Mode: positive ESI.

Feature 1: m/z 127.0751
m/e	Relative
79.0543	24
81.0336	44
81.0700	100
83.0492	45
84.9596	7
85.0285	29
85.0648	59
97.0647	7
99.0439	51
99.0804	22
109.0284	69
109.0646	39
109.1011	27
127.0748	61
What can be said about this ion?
C7H11O2+; most likely C7H10O2 as [M+H]+. No structure assigned. (p = 0.79). It comes off at 1.7 min.
Candidates for C7H10O2 [M+H]+, with the chance of each: 2-(Ethoxymethyl)furan, CCOCc1ccco1 (18%); 5-methylhex-4-ene-2,3-dione, CC(=O)C(=O)C=C(C)C (11%); 5-methyl-3-oxohex-4-enal, CC(C)=CC(=O)CC=O (3%); not listed (68%)
Peaks: 79.0543: C6H7+ (CH4O2 lost); 81.0336: C5H5O+ (C2H6O lost); 81.0700: C6H9+ (CH2O2 lost); 83.0492: C5H7O+ (C2H4O lost); 85.0285: C4H5O2+ (C3H6 lost); 85.0648: C5H9O+ (C2H2O lost); 97.0647: C6H9O+ (CH2O lost); 99.0439: C5H7O2+ (C2H4 lost); 99.0804: C6H11O+ (CO lost); 109.0646: C7H9O+ (H2O lost); 127.0748: C7H11O2+ precursor

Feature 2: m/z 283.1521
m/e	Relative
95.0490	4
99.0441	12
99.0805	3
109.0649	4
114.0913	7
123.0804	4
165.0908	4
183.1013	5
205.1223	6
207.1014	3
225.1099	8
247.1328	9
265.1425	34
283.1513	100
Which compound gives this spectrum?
Tentative composition C13H24NaO5+. This scan alone may not settle the call. (p = 0.84). It comes off at 2.3 min.
Peaks: 95.0490: C6H7O+; 99.0441: C5H7O2+; 99.0805: C6H11O+; 109.0649: C7H9O+; 123.0804: C8H11O+; 165.0908: C10H13O2+; 183.1013: C10H15O3+; 205.1223: C13H17O2+ (H7NaO3 lost); 225.1099: C10H18NaO4+ (C3H6O lost); 283.1513: C13H24NaO5+ precursor

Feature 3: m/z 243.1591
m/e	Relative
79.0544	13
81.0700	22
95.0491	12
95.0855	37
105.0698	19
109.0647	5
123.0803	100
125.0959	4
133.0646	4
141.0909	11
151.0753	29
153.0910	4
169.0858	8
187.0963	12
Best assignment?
C13H23O4+; most likely C13H22O4 as [M+H]+. No structure assigned. (p = 0.89). It comes off at 2.4 min.
Peaks: 79.0544: C6H7+; 81.0700: C6H9+; 95.0491: C6H7O+; 95.0855: C7H11+; 105.0698: C8H9+; 109.0647: C7H9O+; 123.0803: C8H11O+; 141.0909: C8H13O2+; 153.0910: C9H13O2+ (C4H10O2 lost); 169.0858: C9H13O3+ (C4H10O lost); 187.0963: C9H15O4+ (C4H8 lost)

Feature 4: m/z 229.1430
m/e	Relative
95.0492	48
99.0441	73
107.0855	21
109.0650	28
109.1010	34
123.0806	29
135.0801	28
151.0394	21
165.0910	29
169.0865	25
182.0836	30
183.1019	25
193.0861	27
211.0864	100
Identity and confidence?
Tentative composition C12H21O4+. (p = 0.60). It comes off at 2.1 min.
Peaks: 95.0492: C6H7O+; 99.0441: C5H7O2+; 107.0855: C8H11+; 109.0650: C7H9O+; 109.1010: C8H13+; 123.0806: C8H11O+; 135.0801: C9H11O+ (C3H10O3 lost); 165.0910: C10H13O2+ (C2H8O2 lost); 169.0865: C9H13O3+ (C3H8O lost); 183.1019: C10H15O3+ (C2H6O lost)

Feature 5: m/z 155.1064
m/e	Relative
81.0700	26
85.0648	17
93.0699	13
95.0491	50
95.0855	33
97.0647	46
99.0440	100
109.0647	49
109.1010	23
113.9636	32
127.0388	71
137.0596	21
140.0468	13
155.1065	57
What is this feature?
C9H15O2+; most likely C9H14O2 as [M+H]+. No structure assigned. (p = 0.82). It comes off at 1.8 min.
Peaks: 81.0700: C6H9+ (C3H6O2 lost); 85.0648: C5H9O+ (C4H6O lost); 93.0699: C7H9+ (C2H6O2 lost); 95.0491: C6H7O+ (C3H8O lost); 95.0855: C7H11+ (C2H4O2 lost); 97.0647: C6H9O+ (C3H6O lost); 99.0440: C5H7O2+ (C4H8 lost); 109.0647: C7H9O+ (C2H6O lost); 109.1010: C8H13+ (CH2O2 lost); 155.1065: C9H15O2+ precursor

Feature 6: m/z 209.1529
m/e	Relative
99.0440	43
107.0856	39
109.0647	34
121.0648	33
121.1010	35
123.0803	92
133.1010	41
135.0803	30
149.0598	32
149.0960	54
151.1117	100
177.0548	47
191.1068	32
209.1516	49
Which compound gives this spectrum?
C13H21O2+; most likely C13H20O2 as [M+H]+. No structure assigned. (p = 0.76). It comes off at 1.7 min.
Peaks: 99.0440: C5H7O2+; 107.0856: C8H11+; 109.0647: C7H9O+; 121.0648: C8H9O+ (C5H12O lost); 121.1010: C9H13+ (C4H8O2 lost); 123.0803: C8H11O+ (C5H10O lost); 133.1010: C10H13+ (C3H8O2 lost); 135.0803: C9H11O+ (C4H10O lost); 149.0960: C10H13O+ (C3H8O lost); 151.1117: C10H15O+ (C3H6O lost); 209.1516: C13H21O2+ precursor

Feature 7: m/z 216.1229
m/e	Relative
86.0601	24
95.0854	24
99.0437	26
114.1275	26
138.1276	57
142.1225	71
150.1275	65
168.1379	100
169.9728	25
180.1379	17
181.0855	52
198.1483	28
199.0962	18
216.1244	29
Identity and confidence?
Composition C10H18NO4+; not identified further. (p = 0.94). It comes off at 2.0 min.
Peaks: 95.0854: C7H11+; 99.0437: C5H7O2+; 181.0855: C10H13O3+ (H2O + NH3 lost); 199.0962: C10H15O4+ (NH3 lost); 216.1244: C10H18NO4+ precursor

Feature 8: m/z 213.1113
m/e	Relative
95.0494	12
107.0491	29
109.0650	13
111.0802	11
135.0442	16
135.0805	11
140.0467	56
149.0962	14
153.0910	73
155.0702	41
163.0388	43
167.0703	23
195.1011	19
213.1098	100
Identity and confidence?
Mass differences fit H2O to 195.1011, C2H6O to 167.0703, C2H4O2 to 153.0910, CH2O2 + H2O to 149.0962. By mass alone: 155.0702 C8H11O3+, 149.0962 C10H13O+, 135.0805 C9H11O+, 111.0802 C7H11O+, 109.0650 C7H9O+, 107.0491 C7H7O+, 95.0494 C6H7O+. Formula: undetermined. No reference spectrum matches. It comes off at 1.7 min.

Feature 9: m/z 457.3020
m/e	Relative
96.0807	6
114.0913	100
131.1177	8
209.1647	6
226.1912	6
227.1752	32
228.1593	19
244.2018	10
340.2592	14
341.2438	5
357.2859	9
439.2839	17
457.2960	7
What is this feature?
C22H41N4O6+; most likely C22H40N4O6 as [M+H]+. No structure assigned. (p = 0.87). It comes off at 2.5 min.
Peaks: 96.0807: C6H10N+; 114.0913: C6H12NO+; 131.1177: C6H15N2O+; 209.1647: C12H21N2O+; 226.1912: C12H24N3O+; 227.1752: C12H23N2O2+; 228.1593: C12H22NO3+; 244.2018: C12H26N3O2+; 340.2592: C18H34N3O3+; 341.2438: C18H33N2O4+; 357.2859: C18H37N4O3+

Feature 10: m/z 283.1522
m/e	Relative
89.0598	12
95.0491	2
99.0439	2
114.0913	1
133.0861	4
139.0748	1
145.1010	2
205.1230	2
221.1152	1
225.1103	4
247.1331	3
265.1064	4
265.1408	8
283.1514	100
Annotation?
Tentative composition C13H24NaO5+. This scan alone may not settle the call. (p = 0.85). It comes off at 1.9 min.
Peaks: 89.0598: C4H9O2+; 95.0491: C6H7O+; 99.0439: C5H7O2+; 133.0861: C6H13O3+; 139.0748: C8H11O2+; 145.1010: C11H13+; 205.1230: C13H17O2+ (H7NaO3 lost); 221.1152: C11H18NaO3+ (C2H6O2 lost); 225.1103: C10H18NaO4+ (C3H6O lost); 265.1408: C13H22NaO4+ (H2O lost); 283.1514: C13H24NaO5+ precursor

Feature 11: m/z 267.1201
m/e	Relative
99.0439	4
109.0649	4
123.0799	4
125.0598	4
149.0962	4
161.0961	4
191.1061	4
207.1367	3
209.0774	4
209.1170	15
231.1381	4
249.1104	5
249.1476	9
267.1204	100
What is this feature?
C12H20NaO5+; most likely C12H20O5 as [M+Na]+. No structure assigned. (p = 0.73). It comes off at 1.8 min.
Peaks: 99.0439: C5H7O2+; 109.0649: C7H9O+; 123.0799: C8H11O+; 125.0598: C7H9O2+; 149.0962: C10H13O+; 161.0961: C11H13O+; 191.1061: C12H15O2+ (H5NaO3 lost); 209.0774: C9H14NaO4+ (C3H6O lost); 209.1170: C12H17O3+ (H3NaO2 lost); 249.1104: C12H18NaO4+ (H2O lost); 267.1204: C12H20NaO5+ precursor

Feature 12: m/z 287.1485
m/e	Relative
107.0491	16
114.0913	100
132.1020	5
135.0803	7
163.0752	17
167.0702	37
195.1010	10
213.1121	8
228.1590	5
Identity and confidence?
Composition C14H23O6+; not identified further. This scan alone may not settle the call. Some main peaks are unassigned, so the spectrum may be mixed. It comes off at 2.4 min.

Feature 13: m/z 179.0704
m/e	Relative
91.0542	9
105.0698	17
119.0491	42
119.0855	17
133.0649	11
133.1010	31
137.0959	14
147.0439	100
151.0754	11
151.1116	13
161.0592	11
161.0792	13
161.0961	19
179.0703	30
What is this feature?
[M+H]+ of C10H10O3; a weak lead is Methyl 4-hydroxycinnamate, COC(=O)C=Cc1ccc(O)cc1 or something close to it. (p = 0.54). It comes off at 1.9 min.
Candidates for C10H10O3 [M+H]+, with the chance of each: Methyl 4-hydroxycinnamate, COC(=O)C=Cc1ccc(O)cc1 (34%); Coniferyl aldehyde, COc1cc(C=CC=O)ccc1O (7%); not listed (59%)
Peaks: 91.0542: C7H7+ (C3H4O3 lost); 105.0698: C8H9+ (C2H2O3 lost); 119.0491: C8H7O+ (C2H4O2 lost); 133.0649: C9H9O+ (CH2O2 lost); 147.0439: C9H7O2+ (CH4O lost); 151.0754: C9H11O2+ (CO lost); 161.0592: C10H9O2+ (H2O lost); 179.0703: C10H11O3+ precursor

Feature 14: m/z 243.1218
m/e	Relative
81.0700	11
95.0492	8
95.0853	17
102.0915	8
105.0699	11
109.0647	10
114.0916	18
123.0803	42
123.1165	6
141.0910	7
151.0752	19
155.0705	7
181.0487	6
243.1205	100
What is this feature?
Tentatively Lidamidine, CNC(=N)NC(=O)Nc1c(C)cccc1C (C11H16N4O, [M+Na]+). This scan alone may not settle the call. (p = 0.56). It comes off at 1.8 min.
Candidates for C11H16N4O [M+Na]+, with the chance of each: Lidamidine, CNC(=N)NC(=O)Nc1c(C)cccc1C (56%); not listed (44%)
Peaks: 81.0700: C6H9+; 95.0492: C6H7O+; 95.0853: C7H11+; 102.0915: C5H12NO+; 105.0699: C8H9+; 109.0647: C7H9O+; 114.0916: C6H12NO+; 123.0803: C8H11O+; 123.1165: C9H15+; 155.0705: C9H10NNa+•; 243.1205: C11H16N4NaO+ precursor

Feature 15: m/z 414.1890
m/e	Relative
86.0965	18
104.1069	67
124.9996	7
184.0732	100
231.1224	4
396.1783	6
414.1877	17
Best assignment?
Tentatively the lipid LPC 8:1;O2 (C16H32NO9P, [M+H]+). (p = 0.68). It comes off at 2.1 min.
Peaks: 86.0965: C5H12N+; 104.1069: C5H14NO+; 124.9996: C2H6O4P+; 184.0732: C5H15NO4P+; 396.1783: C16H31NO8P+ (H2O lost); 414.1877: C16H33NO9P+ precursor

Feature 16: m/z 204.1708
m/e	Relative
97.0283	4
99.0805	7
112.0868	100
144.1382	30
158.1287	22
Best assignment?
Tentative composition C9H22N3O2+. (p = 0.83). It comes off at 1.9 min.
Candidates for C9H21N3O2 [M+H]+, with the chance of each: 2-(4,4-diethoxybutyl)guanidine, CCOC(CCCN=C(N)N)OCC (42%); not listed (58%)
Peaks: 99.0805: C6H11O+; 112.0868: C5H10N3+ (C4H12O2 lost); 144.1382: C8H18NO+ (CH4N2O lost); 158.1287: C7H16N3O+ (C2H6O lost)

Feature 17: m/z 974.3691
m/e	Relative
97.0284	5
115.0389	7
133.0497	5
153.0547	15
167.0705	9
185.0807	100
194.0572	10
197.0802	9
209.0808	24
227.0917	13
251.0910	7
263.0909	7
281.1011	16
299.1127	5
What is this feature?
Tentative composition C40H64NO26+. (p = 0.67). It comes off at 2.2 min.
Peaks: 97.0284: C5H5O2+; 115.0389: C5H7O3+; 133.0497: C5H9O4+; 153.0547: C8H9O3+; 167.0705: C9H11O3+; 185.0807: C9H13O4+; 194.0572: C10H10O4+•; 197.0802: C10H13O4+; 209.0808: C11H13O4+; 227.0917: C11H15O5+; 251.0910: C13H15O5+; 263.0909: C14H15O5+; 281.1011: C14H17O6+; 299.1127: C14H19O7+

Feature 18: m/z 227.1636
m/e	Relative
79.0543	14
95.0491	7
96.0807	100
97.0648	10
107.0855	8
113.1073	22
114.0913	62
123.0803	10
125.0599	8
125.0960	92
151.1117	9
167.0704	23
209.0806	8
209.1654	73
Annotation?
Tentative composition C13H23O3+. It comes off at 1.7 min.

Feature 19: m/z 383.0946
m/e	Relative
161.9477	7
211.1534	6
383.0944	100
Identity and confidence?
Tentative composition C15H20NaO10+. This scan alone may not settle the call. It comes off at 1.6 min.

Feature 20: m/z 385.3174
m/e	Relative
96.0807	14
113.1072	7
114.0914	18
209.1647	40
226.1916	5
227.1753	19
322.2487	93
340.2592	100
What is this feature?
Mass differences fit C2H7N to 340.2592. Candidate ion formulas, none certain: C20H41N4O3+, score 0.79. The first would be C20H40N4O3 as [M+H]+. Under C20H41N4O3+: fragment formulas: 340.2592 C18H34N3O3+, 322.2487 C18H32N3O2+, 227.1753 C12H23N2O2+, 226.1916 C12H24N3O+, 209.1647 C12H21N2O+, 114.0914 C6H12NO+, 113.1072 C6H13N2+, 96.0807 C6H10N+. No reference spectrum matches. It comes off at 2.4 min.

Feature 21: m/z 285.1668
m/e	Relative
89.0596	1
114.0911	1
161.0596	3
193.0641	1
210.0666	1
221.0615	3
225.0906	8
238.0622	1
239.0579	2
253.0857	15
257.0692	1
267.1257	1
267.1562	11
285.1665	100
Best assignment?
Mass differences fit H2O to 267.1562. By mass alone: 114.0911 C6H12NO+, 89.0596 C4H9O2+. Formula: undetermined. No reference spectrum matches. It comes off at 1.7 min.

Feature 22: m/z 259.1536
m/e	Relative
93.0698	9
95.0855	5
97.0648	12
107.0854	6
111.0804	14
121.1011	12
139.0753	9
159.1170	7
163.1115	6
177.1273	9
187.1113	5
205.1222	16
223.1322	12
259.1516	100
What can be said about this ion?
Mass differences fit 2 H2O to 223.1322, 3 H2O to 205.1222. By mass alone: 159.1170 C12H15+, 121.1011 C9H13+, 111.0804 C7H11O+, 107.0854 C8H11+, 97.0648 C6H9O+, 95.0855 C7H11+, 93.0698 C7H9+. Formula: undetermined. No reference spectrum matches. It comes off at 2.5 min.

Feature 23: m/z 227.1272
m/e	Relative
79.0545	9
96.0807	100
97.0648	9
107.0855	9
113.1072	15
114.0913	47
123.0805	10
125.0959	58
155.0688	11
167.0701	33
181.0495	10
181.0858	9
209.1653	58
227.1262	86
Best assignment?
Composition C12H19O4+; not identified further. This scan alone may not settle the call. It comes off at 1.9 min.

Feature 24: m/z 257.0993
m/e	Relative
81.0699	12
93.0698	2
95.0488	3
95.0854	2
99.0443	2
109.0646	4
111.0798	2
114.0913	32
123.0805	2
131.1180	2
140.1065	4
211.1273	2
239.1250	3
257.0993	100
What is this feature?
Tentative composition C10H18NaO6+. This ion alone may not settle the call. It comes off at 2.1 min.

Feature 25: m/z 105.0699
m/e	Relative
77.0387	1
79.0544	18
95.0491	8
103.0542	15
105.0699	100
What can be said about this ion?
Composition C8H9+; not identified further. It comes off at 2.3 min.

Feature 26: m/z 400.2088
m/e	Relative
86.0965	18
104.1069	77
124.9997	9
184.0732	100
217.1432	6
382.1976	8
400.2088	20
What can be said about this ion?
Tentatively the lipid LPC 8:0;O (C16H34NO8P, [M+H]+). (p = 0.62). It comes off at 2.2 min.
Peaks: 86.0965: C5H12N+; 104.1069: C5H14NO+; 124.9997: C2H6O4P+; 184.0732: C5H15NO4P+; 217.1432: C11H21O4+; 382.1976: C16H33NO7P+ (H2O lost); 400.2088: C16H35NO8P+ precursor

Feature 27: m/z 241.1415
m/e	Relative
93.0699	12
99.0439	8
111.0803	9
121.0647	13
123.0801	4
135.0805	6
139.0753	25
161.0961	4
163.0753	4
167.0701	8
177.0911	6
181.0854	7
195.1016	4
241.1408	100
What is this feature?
By mass alone: 135.0805 C9H11O+, 121.0647 C8H9O+, 111.0803 C7H11O+, 99.0439 C5H7O2+, 93.0699 C7H9+. Formula: undetermined. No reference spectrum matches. It comes off at 1.9 min.

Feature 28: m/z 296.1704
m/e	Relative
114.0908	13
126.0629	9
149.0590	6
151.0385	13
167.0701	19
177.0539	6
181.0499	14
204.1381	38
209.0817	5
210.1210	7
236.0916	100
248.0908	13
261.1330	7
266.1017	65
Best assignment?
Tentative composition C12H26NO7+. This scan alone may not settle the call. Some main peaks are unassigned, so the spectrum may be mixed. It comes off at 2.4 min.

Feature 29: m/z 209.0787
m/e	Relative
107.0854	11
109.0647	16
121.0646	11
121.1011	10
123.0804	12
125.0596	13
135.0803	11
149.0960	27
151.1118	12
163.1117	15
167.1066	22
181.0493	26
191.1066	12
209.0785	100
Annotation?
By mass alone: 135.0803 C9H11O+, 125.0596 C7H9O2+, 123.0804 C8H11O+, 121.0646 C8H9O+, 109.0647 C7H9O+, 107.0854 C8H11+. Formula: undetermined. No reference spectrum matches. It comes off at 2.3 min.

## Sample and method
Source given for the study: Homo sapiens
Mass spectrometer: Q Exactive
This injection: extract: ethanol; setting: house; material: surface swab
Data set: Homechem LCMS data
